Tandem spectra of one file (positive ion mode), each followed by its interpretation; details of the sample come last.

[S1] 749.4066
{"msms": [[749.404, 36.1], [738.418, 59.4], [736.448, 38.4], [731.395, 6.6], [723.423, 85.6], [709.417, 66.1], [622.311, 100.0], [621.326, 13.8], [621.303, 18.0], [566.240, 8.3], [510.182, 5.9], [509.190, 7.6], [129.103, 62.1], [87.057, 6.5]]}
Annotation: Low-mass fragments fit 87.057 C3H7N2O+. RT 282 s.

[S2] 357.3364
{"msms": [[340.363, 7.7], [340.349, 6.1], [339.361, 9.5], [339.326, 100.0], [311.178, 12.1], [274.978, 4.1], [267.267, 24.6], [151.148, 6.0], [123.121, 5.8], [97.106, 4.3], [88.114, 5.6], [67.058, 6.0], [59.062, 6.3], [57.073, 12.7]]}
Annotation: Candidate ion formulas, none certain: C22H45O3+ 0.79. The first would be C22H44O3 as [M+H]+. If C22H45O3+: main product ions: 339.326 C22H43O2+, 151.148 C11H19+. Losses from the precursor: H2O to 339.326. RT 289 s.

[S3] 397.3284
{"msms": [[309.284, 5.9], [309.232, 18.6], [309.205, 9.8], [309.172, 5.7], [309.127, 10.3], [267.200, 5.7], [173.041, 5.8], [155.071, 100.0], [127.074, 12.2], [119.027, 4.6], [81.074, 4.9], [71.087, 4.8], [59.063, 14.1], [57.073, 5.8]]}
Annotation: Candidate ion formulas, none certain: C24H45O4+ 0.13. RT 295 s.

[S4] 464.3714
{"msms": [[464.372, 5.9, "C28H50NO4+ precursor"], [433.378, 4.5], [433.333, 32.0, "C27H45O4+"], [391.287, 45.6, "C24H39O4+"], [279.173, 5.4], [279.159, 8.2, "C16H23O4+"], [275.171, 3.6], [167.033, 9.7, "C8H7O4+"], [149.024, 100.0, "C8H5O3+"], [74.099, 11.7]]}
Annotation: Likely Didecyl phthalate, CCCCCCCCCCOC(=O)c1ccccc1C(=O)OCCCCCCCCCC or a close isomer (C28H46O4, [M+NH4]+). Class: Benzene and substituted derivatives. RT 298 s.

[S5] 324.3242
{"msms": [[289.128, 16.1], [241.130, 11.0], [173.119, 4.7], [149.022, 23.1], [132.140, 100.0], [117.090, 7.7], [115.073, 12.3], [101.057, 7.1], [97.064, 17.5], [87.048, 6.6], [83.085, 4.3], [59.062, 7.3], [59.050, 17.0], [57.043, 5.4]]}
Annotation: Candidate ion formulas, none certain: C21H42NO+ 0.54. The first would be C21H41NO as [M+H]+. If C21H42NO+: fragment formulas: 132.140 C7H18NO+, 97.064 C6H9O+, 83.085 C6H11+, 59.050 C3H7O+. RT 302 s.

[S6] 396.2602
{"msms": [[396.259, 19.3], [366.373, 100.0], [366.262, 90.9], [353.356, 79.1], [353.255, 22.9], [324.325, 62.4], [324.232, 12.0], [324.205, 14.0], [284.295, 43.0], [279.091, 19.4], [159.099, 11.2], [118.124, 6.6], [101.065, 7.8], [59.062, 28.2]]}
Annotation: Losses from the precursor: HNCO to 353.255. Low-mass fragments fit 118.124 C6H16NO+. RT 302 s.

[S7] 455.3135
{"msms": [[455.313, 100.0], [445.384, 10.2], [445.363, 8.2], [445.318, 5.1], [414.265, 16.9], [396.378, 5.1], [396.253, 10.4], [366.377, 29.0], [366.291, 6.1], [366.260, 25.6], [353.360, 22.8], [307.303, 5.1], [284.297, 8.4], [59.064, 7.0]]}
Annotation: Best ion formula, uncertain: C27H44NaO4+. A better scan would help confirm this. Some main peaks are unassigned, so the spectrum may be mixed. RT 303 s.

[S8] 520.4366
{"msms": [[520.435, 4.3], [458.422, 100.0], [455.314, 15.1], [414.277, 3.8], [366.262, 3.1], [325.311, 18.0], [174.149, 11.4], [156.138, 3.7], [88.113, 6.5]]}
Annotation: Candidate ion formulas, none certain: C32H58NO4+ 0.67; C29H62NO4S+ 0.11. If C32H58NO4+: fragments: 325.311 C21H41O2+, 174.149 C9H20NO2+, 88.113 C5H14N+. RT 303 s.

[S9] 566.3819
{"msms": [[556.443, 14.9], [556.379, 4.8], [520.433, 4.5], [520.378, 5.2, "C27H55NO6P+"], [458.419, 100.0, "C27H56NO4+"], [455.316, 15.6, "C22H48O7P+"], [441.381, 5.0], [414.274, 4.1], [399.293, 4.2, "C26H39O3+"], [371.226, 3.5], [366.268, 4.2], [325.309, 11.5, "C21H41O2+"], [174.149, 3.9], [133.064, 3.7]]}
Annotation: Best ion formula, uncertain: C28H57NO8P+. RT 303 s.

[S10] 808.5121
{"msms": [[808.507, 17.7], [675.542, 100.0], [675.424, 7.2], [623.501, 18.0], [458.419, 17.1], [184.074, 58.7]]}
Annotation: Best ion formula, uncertain: C44H75NO10P+. RT 303 s.

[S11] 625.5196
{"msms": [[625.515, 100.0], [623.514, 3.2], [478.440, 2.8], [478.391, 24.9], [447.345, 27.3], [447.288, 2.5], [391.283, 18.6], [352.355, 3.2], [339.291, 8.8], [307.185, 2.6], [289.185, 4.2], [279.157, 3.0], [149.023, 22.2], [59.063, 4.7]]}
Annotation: Unassigned. RT 323 s.

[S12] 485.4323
{"msms": [[482.473, 7.9], [482.452, 12.8], [482.395, 4.6], [482.328, 8.5], [464.443, 67.2], [446.453, 4.4], [446.428, 5.2], [427.380, 19.5, "C26H51O4+"], [315.255, 8.1, "C18H35O4+"], [282.277, 12.9], [264.269, 100.0, "C18H34N+"], [252.271, 14.3], [203.127, 34.2, "C10H19O4+"], [139.115, 7.6]]}
Annotation: Best ion formula, uncertain: C28H57N2O4+. Another ion of the same compound would help confirm this. RT 328 s.

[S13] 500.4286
{"msms": [[500.432, 26.8, "C29H58NO5+ precursor"], [483.419, 11.2], [483.345, 13.4], [482.475, 11.1], [482.451, 13.9], [482.413, 10.4], [464.443, 85.4], [446.441, 17.4], [427.377, 40.6, "C26H51O4+"], [315.251, 16.9, "C18H35O4+"], [282.277, 19.7], [264.270, 100.0, "C18H34N+"], [252.268, 15.5, "C17H34N+"], [203.128, 33.8, "C10H19O4+"]]}
Annotation: Best ion formula, uncertain: C29H58NO5+. RT 328 s.

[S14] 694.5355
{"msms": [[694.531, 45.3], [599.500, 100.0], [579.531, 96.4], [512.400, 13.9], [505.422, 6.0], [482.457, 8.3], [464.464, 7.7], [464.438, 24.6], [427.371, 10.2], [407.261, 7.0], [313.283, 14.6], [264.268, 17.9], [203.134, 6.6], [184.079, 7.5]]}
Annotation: Best ion formula, uncertain: C37H77NO8P+. The call may need more than this one scan. RT 329 s.

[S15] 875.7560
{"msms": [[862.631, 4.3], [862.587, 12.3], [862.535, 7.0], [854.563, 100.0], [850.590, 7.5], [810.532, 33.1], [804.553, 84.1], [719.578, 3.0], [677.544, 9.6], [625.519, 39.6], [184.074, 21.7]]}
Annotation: Best ion formula, uncertain: C50H104N2O7P+. Some main peaks are unassigned, so the spectrum may be mixed. RT 331 s.

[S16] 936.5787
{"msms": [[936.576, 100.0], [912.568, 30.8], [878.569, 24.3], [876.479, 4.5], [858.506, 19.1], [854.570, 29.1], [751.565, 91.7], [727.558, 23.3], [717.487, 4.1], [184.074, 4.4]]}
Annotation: Best ion formula, uncertain: C54H83NO10P+. RT 340 s.

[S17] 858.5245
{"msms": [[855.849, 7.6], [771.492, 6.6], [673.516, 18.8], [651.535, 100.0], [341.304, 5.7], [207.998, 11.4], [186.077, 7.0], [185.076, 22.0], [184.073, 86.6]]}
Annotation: Best ion formula, uncertain: C46H78NNaO10P+. RT 353 s.

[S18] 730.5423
{"msms": [[728.266, 3.2], [712.584, 4.9], [185.077, 16.9], [184.074, 100.0, "C5H15NO4P+"]]}
Annotation: Best ion formula, uncertain: C40H77NO8P+. Class: Glycerophospholipids. RT 353 s.

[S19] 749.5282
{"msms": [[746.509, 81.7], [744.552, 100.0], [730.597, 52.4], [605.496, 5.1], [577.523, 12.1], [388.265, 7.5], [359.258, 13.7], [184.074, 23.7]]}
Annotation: Best ion formula, uncertain: C40H78O10P+. Some main peaks are unassigned, so the spectrum may be mixed. RT 354 s.

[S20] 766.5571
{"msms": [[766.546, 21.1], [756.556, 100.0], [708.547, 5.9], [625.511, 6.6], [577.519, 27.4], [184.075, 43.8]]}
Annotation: Best ion formula, uncertain: C40H81NO10P+. Some main peaks are unassigned, so the spectrum may be mixed. RT 354 s.

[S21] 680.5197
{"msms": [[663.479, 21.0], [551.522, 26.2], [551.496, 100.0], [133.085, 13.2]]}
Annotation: Best ion formula, uncertain: C36H75NO8P+. Class: Glycerophospholipids. RT 363 s.

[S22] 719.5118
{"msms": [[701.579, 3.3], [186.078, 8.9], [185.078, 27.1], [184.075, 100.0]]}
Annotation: Probably SM 36:7;O2, C41H71N2O6P, as [M+H]+. RT 369 s.

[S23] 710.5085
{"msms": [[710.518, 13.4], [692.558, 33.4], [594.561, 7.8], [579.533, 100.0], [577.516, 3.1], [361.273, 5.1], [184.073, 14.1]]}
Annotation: A weak lead: LPC 30:2, C38H74NO7P, [M+Na]+. RT 379 s.

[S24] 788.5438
{"msms": [[751.538, 3.8], [748.569, 3.8], [748.521, 4.0], [647.498, 5.8], [603.534, 26.8, "C39H71O4+"], [579.534, 100.0, "C37H71O4+"], [186.078, 6.4], [185.077, 7.7], [184.074, 20.1, "C5H15NO4P+"]]}
Annotation: C42H79NO10P+; most likely C42H78NO10P as [M+H]+. No structure assigned. Class: Glycerophospholipids. RT 380 s.

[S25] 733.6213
{"msms": [[733.620, 100.0, "C41H86N2O6P+ precursor"], [726.541, 70.4], [585.524, 91.8], [337.274, 3.6], [184.074, 41.2, "C5H15NO4P+"]]}
Annotation: C41H86N2O6P+; most likely C41H85N2O6P as [M+H]+. No structure assigned. RT 402 s.

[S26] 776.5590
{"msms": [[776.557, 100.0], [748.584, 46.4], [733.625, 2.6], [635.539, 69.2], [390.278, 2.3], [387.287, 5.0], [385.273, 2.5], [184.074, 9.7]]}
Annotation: The ion is C45H79NO7P+. RT 402 s.

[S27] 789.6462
{"msms": [[787.090, 4.1], [776.559, 93.7], [748.587, 17.9], [635.541, 100.0, "C36H76O6P+"], [387.291, 6.3], [186.078, 17.0], [185.076, 23.8], [184.074, 61.2, "C5H15NO4P+"]]}
Annotation: C44H90N2O7P+; most likely C44H86NO7P as [M+NH4]+. No structure assigned. RT 402 s.

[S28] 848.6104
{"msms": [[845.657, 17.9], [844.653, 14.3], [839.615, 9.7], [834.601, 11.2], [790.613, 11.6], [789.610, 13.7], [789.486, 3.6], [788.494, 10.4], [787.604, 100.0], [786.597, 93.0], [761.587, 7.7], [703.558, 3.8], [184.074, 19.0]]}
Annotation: Best ion formula, uncertain: C49H87NO8P+. A better scan would help confirm this. RT 403 s.

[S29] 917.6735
{"msms": [[856.597, 8.2], [848.581, 100.0], [845.638, 6.9], [844.654, 8.2], [839.620, 7.5], [834.604, 37.7, "C48H85NO8P+"], [790.607, 11.5], [789.616, 10.9], [789.486, 10.1], [788.494, 19.0], [787.602, 67.7], [786.599, 65.4], [761.583, 13.8], [184.074, 12.0, "C5H15NO4P+"]]}
Annotation: Best ion formula, uncertain: C53H94N2O8P+. RT 403 s.

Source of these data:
Organism: Mus musculus
Method: QTOF positive mode
Time: 1 year old
Material: retinal tissue
Sex: male
Study: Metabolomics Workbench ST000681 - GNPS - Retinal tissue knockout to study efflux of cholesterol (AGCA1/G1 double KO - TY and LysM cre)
Keywords: Metabolomics Workbench, ST000681, MS analysis
MassIVE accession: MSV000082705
